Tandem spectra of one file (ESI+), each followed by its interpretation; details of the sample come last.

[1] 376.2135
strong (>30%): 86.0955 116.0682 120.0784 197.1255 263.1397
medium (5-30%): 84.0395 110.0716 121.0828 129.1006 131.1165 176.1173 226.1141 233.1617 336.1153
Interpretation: Low-mass fragments fit 86.0955 C5H12N+. Retention 3.4 min.

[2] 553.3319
strong (>30%): 212.1017 [C9H14N3O3+] 229.1536 [C11H21N2O3+]
medium (5-30%): 110.0682 129.1003 [C6H13N2O+] 167.0794 [C8H11N2O2+] 181.0598 [C8H9N2O3+] 183.1453 211.1451 [C16H19+] 212.1481 [C9H18N5O+] 213.1563 217.0804 230.1486 [C10H20N3O3+] 243.1370 [C16H19O2+] 343.1974 [C20H27N2O3+]
Interpretation: Best ion formula, uncertain: C26H45N6O7+. This spectrum alone may not be enough to confirm it. Confidence 0.64. Retention 3.4 min.
Structure candidates for C26H44N6O7 [M+H]+, most likely first: CC(C)CC(N)C(=O)N1CCCC1C(=O)NC(C(=O)N1CCCC1C(=O)NC(CCC(N)=O)C(=O)O)C(C)C (0.26); CCC(C)C(N)C(=O)N1CCCC1C(=O)NC(C(=O)N1CCCC1C(=O)NC(CCC(N)=O)C(=O)O)C(C)C (in silico) (0.03); something else (0.71)

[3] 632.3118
strong (>30%): 130.0491 [C5H8NO3+] 147.0745 [C5H11N2O3+] 197.1244 [C8H15N5O+•] 203.1008 [C8H15N2O4+] 213.0859 [C9H13N2O4+] 215.1378 [C10H19N2O3+] 231.0959 [C9H15N2O5+] 243.1282 [C6H19N4O6+] 245.0744 [C9H13N2O6+] 245.1295 [C19H17+] 248.1255 [C14H18NO3+] 372.1755 [C18H28O8+•]
medium (5-30%): 225.1210 [C11H17N2O3+] 259.0880
Interpretation: C27H46N5O12+; most likely C27H45N5O12 as [M+H]+. No structure assigned. This scan alone may not settle the call. Confidence 0.82. Retention 3.5 min.

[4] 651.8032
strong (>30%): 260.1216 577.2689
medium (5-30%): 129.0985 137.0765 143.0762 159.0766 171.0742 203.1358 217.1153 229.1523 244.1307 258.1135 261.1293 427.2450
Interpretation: Low-mass fragments fit 171.0742 C7H11N2O3+. Retention 3.5 min.

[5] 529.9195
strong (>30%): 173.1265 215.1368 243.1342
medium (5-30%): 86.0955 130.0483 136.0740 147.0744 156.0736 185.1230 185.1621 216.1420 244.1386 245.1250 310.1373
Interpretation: Low-mass fragments fit 147.0744 C5H11N2O3+, 130.0483 C5H8NO3+, 86.0955 C5H12N+. Retention 3.5 min.

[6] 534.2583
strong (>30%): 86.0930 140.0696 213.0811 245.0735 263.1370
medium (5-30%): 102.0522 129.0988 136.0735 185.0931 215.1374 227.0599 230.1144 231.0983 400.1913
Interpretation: Low-mass fragments fit 140.0696 C7H10NO2+. Retention 3.5 min.

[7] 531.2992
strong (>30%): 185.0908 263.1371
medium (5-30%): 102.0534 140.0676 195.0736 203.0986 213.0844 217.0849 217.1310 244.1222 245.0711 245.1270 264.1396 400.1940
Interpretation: Low-mass fragments fit 102.0534 C4H8NO2+. Retention 3.6 min.

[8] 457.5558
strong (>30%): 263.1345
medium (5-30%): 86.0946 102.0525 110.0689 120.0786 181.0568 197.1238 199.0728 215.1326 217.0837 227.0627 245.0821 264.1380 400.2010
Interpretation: Low-mass fragments fit 86.0946 C5H12N+. Retention 3.6 min.

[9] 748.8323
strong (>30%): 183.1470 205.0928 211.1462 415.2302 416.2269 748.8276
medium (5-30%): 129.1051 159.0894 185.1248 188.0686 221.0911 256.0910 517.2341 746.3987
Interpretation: Low-mass fragments fit 159.0894 C10H11N2+. Retention 3.6 min.

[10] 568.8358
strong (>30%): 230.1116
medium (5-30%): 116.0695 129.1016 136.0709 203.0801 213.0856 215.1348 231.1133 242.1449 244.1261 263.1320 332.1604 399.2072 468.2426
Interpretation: Low-mass fragments fit 129.1016 C6H13N2O+, 116.0695 C5H10NO2+. Retention 3.6 min.

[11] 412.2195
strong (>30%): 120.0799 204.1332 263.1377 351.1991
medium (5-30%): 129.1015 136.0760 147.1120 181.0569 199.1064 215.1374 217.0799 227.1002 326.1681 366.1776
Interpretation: Losses from the precursor: C2H6O to 366.1776. Low-mass fragments fit 129.1015 C6H13N2O+, 120.0799 C8H10N+. Retention 3.6 min.

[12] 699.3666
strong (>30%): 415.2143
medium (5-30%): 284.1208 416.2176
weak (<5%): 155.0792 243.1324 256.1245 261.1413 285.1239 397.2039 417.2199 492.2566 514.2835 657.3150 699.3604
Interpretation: Ranked ion formulas (unconfirmed): C41H49F2N4O4+ (97% of fragment height). Retention 3.8 min.

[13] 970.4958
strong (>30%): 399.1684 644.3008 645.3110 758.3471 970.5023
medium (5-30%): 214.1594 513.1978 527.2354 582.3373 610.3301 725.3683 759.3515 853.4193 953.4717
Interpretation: No confident match or formula. Retention 4.0 min.

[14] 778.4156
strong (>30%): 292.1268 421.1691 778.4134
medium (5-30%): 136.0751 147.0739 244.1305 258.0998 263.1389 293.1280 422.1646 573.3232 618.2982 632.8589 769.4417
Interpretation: Low-mass fragments fit 147.0739 C5H11N2O3+, 136.0751 C8H10NO+. Retention 4.0 min.

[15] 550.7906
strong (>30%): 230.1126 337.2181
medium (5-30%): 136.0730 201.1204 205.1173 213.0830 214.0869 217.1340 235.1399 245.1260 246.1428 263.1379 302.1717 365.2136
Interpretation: No annotation. Retention 4.1 min.

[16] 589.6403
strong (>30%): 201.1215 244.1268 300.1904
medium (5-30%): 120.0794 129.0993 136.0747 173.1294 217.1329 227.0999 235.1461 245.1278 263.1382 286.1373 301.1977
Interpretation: Low-mass fragments fit 136.0747 C8H10NO+, 120.0794 C8H10N+. Retention 4.1 min.

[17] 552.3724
strong (>30%): 183.1469 [C10H19N2O+] 211.1435 229.1522 [C11H21N2O3+]
medium (5-30%): 136.0802 155.0797 [C7H11N2O2+] 184.1512 217.1376 230.1567 306.2174 324.2243 [C17H30N3O3+] 342.2308 [C12H32N5O6+]
weak (<5%): 86.0926 325.2227 383.2032
Interpretation: C28H50N5O6+; most likely C28H49N5O6 as [M+H]+. No structure assigned. Confidence 0.77. Retention 4.2 min.
Structure candidates for C28H49N5O6 [M+H]+, most likely first: CC(C)CC(N)C(=O)N1CCCC1C(=O)NC(CC(C)C)C(=O)N1CCCC1C(=O)NC(CC(C)C)C(=O)O (0.15); CCC(C)C(N)C(=O)N1CCCC1C(=O)NC(C(=O)N1CCCC1C(=O)NC(C(=O)O)C(C)CC)C(C)CC (in silico) (0.03); something else (0.82)

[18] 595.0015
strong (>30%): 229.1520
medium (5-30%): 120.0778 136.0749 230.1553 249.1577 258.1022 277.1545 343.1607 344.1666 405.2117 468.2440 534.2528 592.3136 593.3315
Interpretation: Low-mass fragments fit 136.0749 C8H10NO+. Retention 4.4 min.

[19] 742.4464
strong (>30%): 169.1327 [C9H17N2O+] 183.1476 [C10H19N2O+] 211.1412 [C11H19N2O2+] 229.1512 437.2016 441.3055
medium (5-30%): 155.0784 [C5H9N5O+•] 231.1680 [C11H23N2O3+] 324.2234 338.1351 399.1990 409.2074 [C24H29N2O4+] 625.3602 [C37H47N5O4+•] 742.4482 [precursor]
Interpretation: Tentatively CCC(C)C(NC(=O)C(NC(=O)C1CCCN1C(=O)C(Cc1ccccc1)NC(=O)C1CCCN1C(=O)CN)C(C)CC)C(=O)NC(C(=O)O)C(C)C or a related isomer (C38H59N7O8, [M+H]+). Confidence 0.52. Retention 4.5 min.
Structure candidates for C38H59N7O8 [M+H]+, most likely first: CCC(C)C(NC(=O)C(NC(=O)C1CCCN1C(=O)C(Cc1ccccc1)NC(=O)C1CCCN1C(=O)CN)C(C)CC)C(=O)NC(C(=O)O)C(C)C (0.28); CCC(C)C(NC(=O)C1CCCN1C(=O)C(Cc1ccccc1)NC(=O)C1CCCN1C(=O)CN)C(=O)NC(CC(C)C)C(=O)NC(C(=O)O)C(C)C (0.22); something else (0.50)

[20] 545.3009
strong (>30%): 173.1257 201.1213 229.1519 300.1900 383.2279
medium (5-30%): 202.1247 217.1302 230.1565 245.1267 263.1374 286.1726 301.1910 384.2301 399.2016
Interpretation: Ranked ion formulas (unconfirmed): C30H45N2O5S+ (94% of fragment height). Retention 4.5 min.

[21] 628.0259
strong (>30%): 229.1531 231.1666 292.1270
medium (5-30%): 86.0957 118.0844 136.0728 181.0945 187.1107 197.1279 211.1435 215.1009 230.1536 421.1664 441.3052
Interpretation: Low-mass fragments fit 118.0844 C5H12NO2+, 86.0957 C5H12N+. Retention 4.6 min.

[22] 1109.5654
strong (>30%): 548.2675 792.3929 1109.5614 [precursor]
medium (5-30%): 245.1159 [C15H17O3+] 326.1664 549.2744 562.3042 788.4078 793.3850 794.4050 863.4245 864.4332 887.4650 888.4587
Interpretation: Best ion formula, uncertain: C57H77N10O13+. Confidence 0.69. Retention 4.6 min.
Structure candidates for C57H76N10O13 [M+H]+, most likely first: CC(NC(=O)C(NC(=O)C(N)Cc1ccccc1)C(C)C)C(=O)N1CCCC1C(=O)NC(Cc1ccccc1)C(=O)N1CCCC1C(=O)NC(CCC(=O)O)C(=O)NC(C(=O)NC(Cc1ccccc1)C(=O)NCC(=O)O)C(C)C (0.14); something else (0.86)

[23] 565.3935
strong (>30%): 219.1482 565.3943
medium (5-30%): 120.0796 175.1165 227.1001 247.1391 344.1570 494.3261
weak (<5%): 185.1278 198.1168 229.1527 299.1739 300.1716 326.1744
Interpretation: Low-mass fragments fit 120.0796 C8H10N+. Retention 4.6 min.

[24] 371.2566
strong (>30%): 119.0839 [C9H11+] 133.0999 [C10H13+] 143.0844 [C11H11+] 145.0998 [C11H13+] 157.1013 169.1003 [C13H13+] 171.1148 [C13H15+] 183.1156 [C14H15+] 197.1288 199.1442 211.1466 [C16H19+] 227.1382 335.2330 [C24H31O+] 353.2430 [C24H33O2+]
Interpretation: Tentatively 3-Dehydrocholic acid, CC(CCC(=O)O)C1CCC2C3C(O)CC4CC(=O)CCC4(C)C3CC(O)C12C or a related isomer (C24H38O5, [M+H-2H2O]+). Confidence 0.67. Retention 5.1 min.
Structure candidates for C24H38O5 [M+H-2H2O]+, most likely first: 3-Dehydrocholic acid, CC(CCC(=O)O)C1CCC2C3C(O)CC4CC(=O)CCC4(C)C3CC(O)C12C (0.20); something else (0.80)

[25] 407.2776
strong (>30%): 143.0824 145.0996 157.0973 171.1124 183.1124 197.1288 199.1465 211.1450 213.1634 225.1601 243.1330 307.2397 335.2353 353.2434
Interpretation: The ion is C24H39O5+. This scan alone may not settle the call. Much of the strong signal is not assigned to this ion. Retention 5.2 min.

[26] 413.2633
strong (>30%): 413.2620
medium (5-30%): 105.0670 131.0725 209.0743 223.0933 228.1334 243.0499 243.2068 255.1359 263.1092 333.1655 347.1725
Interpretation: Best ion formula, uncertain: C24H38NaO4+. This scan alone may not settle the call. Retention 5.9 min.

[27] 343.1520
strong (>30%): 105.0323 [C7H5O+]
medium (5-30%): 77.0378 [C6H5+] 106.0335 107.0449 107.0882 110.0667 123.1181 125.0971 159.1179 163.0745 [C10H11O2+]
Interpretation: [M+H]+ of C20H22O5; best candidate, uncertain: Di(propylene glycol) dibenzoate, CC(COCC(C)OC(=O)c1ccccc1)OC(=O)c1ccccc1. Likely class: Benzene and substituted derivatives. Confidence 0.58. Retention 7.1 min.
Structure candidates for C20H22O5 [M+H]+, most likely first: Di(propylene glycol) dibenzoate, CC(COCC(C)OC(=O)c1ccccc1)OC(=O)c1ccccc1 (0.58); 2-(2-benzoyloxypropoxy)propyl benzoate, CC(COC(=O)c1ccccc1)OCC(C)OC(=O)c1ccccc1 (0.15); 3-(3-benzoyloxypropoxy)propyl benzoate, O=C(OCCCOCCCOC(=O)c1ccccc1)c1ccccc1 (0.11); 2-(1-benzoyloxypropan-2-yloxy)propyl benzoate, CC(COC(=O)c1ccccc1)OC(C)COC(=O)c1ccccc1 (0.06); something else (0.10)

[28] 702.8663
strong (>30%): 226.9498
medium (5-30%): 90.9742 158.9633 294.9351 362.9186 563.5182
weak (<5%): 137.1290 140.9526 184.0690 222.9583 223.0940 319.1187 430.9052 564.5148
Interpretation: Reads as salt cluster ion (C10O10F15Na6+). Confidence 0.64. Retention 13.2 min.

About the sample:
Species: Mus musculus
MS platform: maXis
Preparation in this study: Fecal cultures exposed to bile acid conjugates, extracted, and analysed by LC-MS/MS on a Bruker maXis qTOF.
Treatment: Leu-conjugated bile acid
Dose: 5 uM
Method: LC-MS maXis
Material: fecal culture
Dataset: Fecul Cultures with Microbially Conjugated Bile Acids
